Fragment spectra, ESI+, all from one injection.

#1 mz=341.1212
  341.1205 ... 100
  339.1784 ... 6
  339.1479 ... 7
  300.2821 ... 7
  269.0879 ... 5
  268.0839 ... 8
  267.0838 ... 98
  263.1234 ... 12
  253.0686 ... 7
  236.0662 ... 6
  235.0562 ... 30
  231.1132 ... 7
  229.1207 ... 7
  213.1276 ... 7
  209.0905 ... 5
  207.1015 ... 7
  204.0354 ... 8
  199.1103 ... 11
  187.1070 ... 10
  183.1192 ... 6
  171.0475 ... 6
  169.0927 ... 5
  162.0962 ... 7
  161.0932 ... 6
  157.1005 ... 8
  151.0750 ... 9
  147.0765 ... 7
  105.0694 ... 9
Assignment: By mass alone: 157.1005 C12H13+, 105.0694 C8H9+. Formula: undetermined. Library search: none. Eluted at 2.9 min.

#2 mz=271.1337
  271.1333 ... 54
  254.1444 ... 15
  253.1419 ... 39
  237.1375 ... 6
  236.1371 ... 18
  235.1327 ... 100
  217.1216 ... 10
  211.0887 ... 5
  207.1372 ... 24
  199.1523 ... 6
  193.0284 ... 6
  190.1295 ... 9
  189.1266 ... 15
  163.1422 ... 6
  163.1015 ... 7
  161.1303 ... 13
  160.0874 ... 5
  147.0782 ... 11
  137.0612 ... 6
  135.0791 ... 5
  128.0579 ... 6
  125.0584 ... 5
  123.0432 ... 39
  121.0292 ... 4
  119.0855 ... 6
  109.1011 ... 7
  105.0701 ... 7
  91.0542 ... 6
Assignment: Tentative composition C17H19O3+. Eluted at 3.0 min.

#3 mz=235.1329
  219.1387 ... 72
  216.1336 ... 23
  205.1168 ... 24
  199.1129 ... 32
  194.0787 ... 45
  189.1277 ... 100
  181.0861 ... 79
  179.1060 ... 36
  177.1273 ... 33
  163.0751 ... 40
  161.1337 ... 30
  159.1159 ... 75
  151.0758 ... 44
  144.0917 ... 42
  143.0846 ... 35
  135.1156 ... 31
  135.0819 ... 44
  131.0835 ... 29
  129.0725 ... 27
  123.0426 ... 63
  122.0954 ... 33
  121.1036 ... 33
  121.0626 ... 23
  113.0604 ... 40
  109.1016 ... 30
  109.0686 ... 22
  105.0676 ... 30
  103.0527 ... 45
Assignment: Likely formula C14H18O3 ([M+H]+, ion C14H19O3+). Eluted at 3.0 min.

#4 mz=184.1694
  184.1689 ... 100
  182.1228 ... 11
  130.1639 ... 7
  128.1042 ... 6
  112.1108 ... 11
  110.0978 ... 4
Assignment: Composition C11H22NO+; not identified further. A better scan would help confirm this. Eluted at 3.2 min.

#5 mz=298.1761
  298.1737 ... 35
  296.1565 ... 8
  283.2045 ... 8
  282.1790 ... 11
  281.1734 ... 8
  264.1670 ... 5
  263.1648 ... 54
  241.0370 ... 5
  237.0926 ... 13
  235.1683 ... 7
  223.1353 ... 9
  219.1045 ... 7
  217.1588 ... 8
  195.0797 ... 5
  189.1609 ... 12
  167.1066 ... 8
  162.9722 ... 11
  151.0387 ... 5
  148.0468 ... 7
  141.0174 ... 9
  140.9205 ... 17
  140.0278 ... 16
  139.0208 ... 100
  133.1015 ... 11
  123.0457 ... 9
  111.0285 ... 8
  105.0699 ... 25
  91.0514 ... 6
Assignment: By mass alone: 133.1015 C10H13+, 105.0699 C8H9+. Formula: undetermined. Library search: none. Eluted at 3.2 min.

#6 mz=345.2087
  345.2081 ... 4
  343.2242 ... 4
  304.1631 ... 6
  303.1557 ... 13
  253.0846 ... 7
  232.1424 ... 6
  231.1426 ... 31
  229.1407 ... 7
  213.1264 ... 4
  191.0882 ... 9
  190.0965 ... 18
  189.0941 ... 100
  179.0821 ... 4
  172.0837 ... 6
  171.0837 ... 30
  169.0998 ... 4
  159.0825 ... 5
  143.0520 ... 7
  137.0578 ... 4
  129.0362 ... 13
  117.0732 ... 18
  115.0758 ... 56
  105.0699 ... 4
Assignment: By mass alone: 115.0758 C6H11O2+. Candidate ion formulas, none certain: C18H33O4S+, score 0.10. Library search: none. Eluted at 3.3 min.

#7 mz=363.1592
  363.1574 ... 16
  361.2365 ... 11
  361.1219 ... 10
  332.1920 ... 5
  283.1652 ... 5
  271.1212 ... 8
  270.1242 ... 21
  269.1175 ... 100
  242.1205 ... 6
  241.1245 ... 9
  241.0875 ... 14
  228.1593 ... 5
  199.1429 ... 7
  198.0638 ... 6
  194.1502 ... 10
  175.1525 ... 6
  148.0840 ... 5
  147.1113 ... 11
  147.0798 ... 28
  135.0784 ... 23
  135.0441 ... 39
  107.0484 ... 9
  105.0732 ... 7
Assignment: Likely formula C23H22O4 ([M+H]+, ion C23H23O4+). Eluted at 3.4 min.
Possible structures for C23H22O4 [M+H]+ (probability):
  phenyl 5-[2-(4-hydroxyphenyl)propan-2-yl]-2-methoxybenzoate, COc1ccc(C(C)(C)c2ccc(O)cc2)cc1C(=O)Oc1ccccc1 (0.34)
  something else (0.66)
Annotated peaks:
  363.1574 = precursor
  270.1242 = C17H18O3+•
  269.1175 = C17H17O3+ (loss of C6H6O)
  147.0798 = C10H11O+
  135.0441 = C8H7O2+
  107.0484 = C7H7O+

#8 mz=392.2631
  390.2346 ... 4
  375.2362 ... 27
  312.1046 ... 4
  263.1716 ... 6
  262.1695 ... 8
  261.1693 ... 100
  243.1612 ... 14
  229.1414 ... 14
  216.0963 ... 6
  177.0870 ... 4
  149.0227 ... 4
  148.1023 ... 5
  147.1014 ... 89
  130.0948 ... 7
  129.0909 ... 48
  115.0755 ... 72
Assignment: Likely formula C19H34O7 ([M+NH4]+, ion C19H38NO7+). Eluted at 3.6 min.
Annotated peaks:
  375.2362 = C19H35O7+ (loss of NH3)
  261.1693 = C13H25O5+ (loss of C6H13NO2)
  243.1612 = C16H21NO+•
  149.0227 = C8H5O3+
  147.1014 = C7H15O3+
  129.0909 = C7H13O2+
  115.0755 = C6H11O2+

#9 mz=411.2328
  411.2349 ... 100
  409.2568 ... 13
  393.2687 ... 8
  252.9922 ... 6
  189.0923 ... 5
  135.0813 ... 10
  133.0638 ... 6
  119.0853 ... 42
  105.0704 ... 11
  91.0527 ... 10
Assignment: By mass alone: 135.0813 C9H11O+, 119.0853 C9H11+, 105.0704 C8H9+. Formula: undetermined. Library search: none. Eluted at 3.8 min.

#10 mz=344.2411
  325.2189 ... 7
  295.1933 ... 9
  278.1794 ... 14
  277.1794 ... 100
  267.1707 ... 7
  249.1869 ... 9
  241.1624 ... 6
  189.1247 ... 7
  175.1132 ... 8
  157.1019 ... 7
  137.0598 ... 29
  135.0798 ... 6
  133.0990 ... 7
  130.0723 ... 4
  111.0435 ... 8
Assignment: By mass alone: 157.1019 C12H13+. Candidate ion formulas, none certain: C18H34NO5+, score 0.14. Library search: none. Eluted at 4.3 min.

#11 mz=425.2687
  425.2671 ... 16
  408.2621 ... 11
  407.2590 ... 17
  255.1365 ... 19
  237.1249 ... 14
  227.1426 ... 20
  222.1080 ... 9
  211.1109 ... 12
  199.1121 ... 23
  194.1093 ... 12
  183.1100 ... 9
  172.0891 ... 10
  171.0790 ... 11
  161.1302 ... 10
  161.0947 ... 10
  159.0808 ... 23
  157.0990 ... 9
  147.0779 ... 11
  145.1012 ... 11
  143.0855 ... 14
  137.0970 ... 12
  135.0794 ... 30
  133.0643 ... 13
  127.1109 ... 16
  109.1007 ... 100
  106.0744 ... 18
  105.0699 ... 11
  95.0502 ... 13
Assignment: Likely formula C27H36O4 ([M+H]+, ion C27H37O4+). Eluted at 4.8 min.
Possible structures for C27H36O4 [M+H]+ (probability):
  Apo-10a(2)-fucoxanthinal, CC(C=CC=O)=CC=CC=C(C)C=CC=C(C)C(=O)CC12OC1(C)CC(O)CC2(C)C (0.40)
  CC(C=CC=O)=CC=CC=C(C)C=CC=C(C)C(=O)CC(=O)C1(C)CC(O)CC1(C)C (in silico) (0.05)
  something else (0.55)
Annotated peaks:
  425.2671 = precursor
  407.2590 = C27H35O3+ (loss of H2O)
  255.1365 = C17H19O2+ (loss of C10H18O2)
  227.1426 = C16H19O+ (loss of C11H18O3)
  211.1109 = C15H15O+
  199.1121 = C14H15O+
  194.1093 = C15H14+•
  172.0891 = C12H12O+•
  159.0808 = C11H11O+
  145.1012 = C11H13+
  143.0855 = C11H11+
  137.0970 = C9H13O+
  135.0794 = C9H11O+
  133.0643 = C9H9O+
  127.1109 = C8H15O+
  109.1007 = C8H13+
  105.0699 = C8H9+

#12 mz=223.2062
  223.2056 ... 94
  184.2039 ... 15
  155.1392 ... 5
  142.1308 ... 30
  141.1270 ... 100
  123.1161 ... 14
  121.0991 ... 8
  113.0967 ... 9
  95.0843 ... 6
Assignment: Likely formula C15H26O ([M+H]+, ion C15H27O+). A better scan would help confirm this. Eluted at 4.9 min.
Annotated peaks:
  223.2056 = precursor
  141.1270 = C9H17O+ (loss of C6H10)
  123.1161 = C9H15+ (loss of C6H12O)
  113.0967 = C7H13O+ (loss of C8H14)

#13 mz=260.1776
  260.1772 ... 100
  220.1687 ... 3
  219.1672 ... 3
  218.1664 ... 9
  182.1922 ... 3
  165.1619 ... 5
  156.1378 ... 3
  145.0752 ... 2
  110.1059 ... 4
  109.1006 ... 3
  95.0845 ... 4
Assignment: Losses from the precursor: C2H2O to 218.1664. By mass alone: 109.1006 C8H13+. Formula: undetermined. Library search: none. Eluted at 5.1 min.

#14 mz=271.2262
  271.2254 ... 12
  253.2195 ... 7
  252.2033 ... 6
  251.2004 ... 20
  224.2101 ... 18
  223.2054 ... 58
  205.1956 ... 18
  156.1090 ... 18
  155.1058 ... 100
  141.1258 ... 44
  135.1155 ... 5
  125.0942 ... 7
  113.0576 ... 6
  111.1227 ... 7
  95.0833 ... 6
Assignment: Likely formula C16H30O3 ([M+H]+, ion C16H31O3+). A better scan would help confirm this. Eluted at 5.2 min.
Annotated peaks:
  271.2254 = precursor
  223.2054 = C15H27O+ (loss of CH4O2)
  205.1956 = C15H25+ (loss of CH6O3)
  155.1058 = C9H15O2+ (loss of C7H16O)

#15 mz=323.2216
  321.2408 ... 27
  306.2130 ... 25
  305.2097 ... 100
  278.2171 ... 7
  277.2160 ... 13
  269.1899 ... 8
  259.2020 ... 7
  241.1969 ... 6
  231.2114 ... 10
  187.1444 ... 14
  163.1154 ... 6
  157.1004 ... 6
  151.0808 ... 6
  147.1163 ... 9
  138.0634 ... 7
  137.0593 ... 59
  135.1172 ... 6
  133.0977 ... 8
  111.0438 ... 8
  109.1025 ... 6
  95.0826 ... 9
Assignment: Likely formula C19H30O4 ([M+H]+, ion C19H31O4+). Eluted at 5.8 min.
Possible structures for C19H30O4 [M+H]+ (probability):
  8-Gingerol, CCCCCCCC(O)CC(=O)CCc1ccc(O)c(OC)c1 (0.22)
  something else (0.78)
Annotated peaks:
  305.2097 = C19H29O3+ (loss of H2O)
  277.2160 = C18H29O2+ (loss of CH2O2)
  269.1899 = C19H25O+ (loss of 3 H2O)
  231.2114 = C17H27+ (loss of C2H4O4)
  157.1004 = C12H13+ (loss of C7H18O4)
  147.1163 = C11H15+ (loss of C8H16O4)
  137.0593 = C8H9O2+ (loss of C11H22O2)
  135.1172 = C10H15+ (loss of C9H16O4)
  111.0438 = C6H7O2+

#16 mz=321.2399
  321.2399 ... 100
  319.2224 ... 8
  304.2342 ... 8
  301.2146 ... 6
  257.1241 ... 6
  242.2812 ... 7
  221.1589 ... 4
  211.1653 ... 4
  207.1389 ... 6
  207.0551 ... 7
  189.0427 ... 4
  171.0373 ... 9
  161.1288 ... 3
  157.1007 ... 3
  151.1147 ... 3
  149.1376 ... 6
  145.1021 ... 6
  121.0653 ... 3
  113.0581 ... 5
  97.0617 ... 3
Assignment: Tentative composition C18H34NaO3+. A better scan would help confirm this. Eluted at 5.9 min.

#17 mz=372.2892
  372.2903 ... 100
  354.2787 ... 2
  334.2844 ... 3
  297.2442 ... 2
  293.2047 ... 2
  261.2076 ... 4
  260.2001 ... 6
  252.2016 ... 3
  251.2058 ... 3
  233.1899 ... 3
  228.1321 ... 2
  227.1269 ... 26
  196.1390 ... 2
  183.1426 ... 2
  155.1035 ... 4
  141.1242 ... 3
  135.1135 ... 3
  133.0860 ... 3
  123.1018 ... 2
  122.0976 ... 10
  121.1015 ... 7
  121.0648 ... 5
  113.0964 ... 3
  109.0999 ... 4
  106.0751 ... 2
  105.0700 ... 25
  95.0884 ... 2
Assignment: Tentative composition C24H38NO2+. Eluted at 6.4 min.

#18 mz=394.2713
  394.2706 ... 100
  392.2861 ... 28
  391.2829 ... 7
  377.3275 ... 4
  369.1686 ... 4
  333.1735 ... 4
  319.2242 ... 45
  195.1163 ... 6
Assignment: Tentative composition C24H37NNaO2+. Another ion of the same compound would help confirm this. Eluted at 6.5 min.

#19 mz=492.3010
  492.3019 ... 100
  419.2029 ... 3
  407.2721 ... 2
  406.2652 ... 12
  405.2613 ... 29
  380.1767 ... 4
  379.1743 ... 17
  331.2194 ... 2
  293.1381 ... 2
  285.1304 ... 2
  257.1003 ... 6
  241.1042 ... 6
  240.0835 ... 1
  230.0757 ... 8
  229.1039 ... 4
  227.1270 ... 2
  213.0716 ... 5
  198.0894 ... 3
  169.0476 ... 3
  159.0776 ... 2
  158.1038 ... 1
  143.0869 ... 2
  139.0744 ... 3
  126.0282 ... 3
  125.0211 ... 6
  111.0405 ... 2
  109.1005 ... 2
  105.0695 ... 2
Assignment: By mass alone: 109.1005 C8H13+, 105.0695 C8H9+. Formula: undetermined. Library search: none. Eluted at 6.7 min.

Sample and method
Sample origin: Cyanobacteria
Acquired on: maXis
Study design: A library of fractions from cyanobacterial collections was profiled by LC-MS/MS for natural product discovery on plates 32, 33 and 34. Runs are fractions of different collections plus solvent blanks; no experimental groups are compared.
Project: Cyanobacteria Plate 32 33 34
Tags: cyanobacterial extracts
Accession: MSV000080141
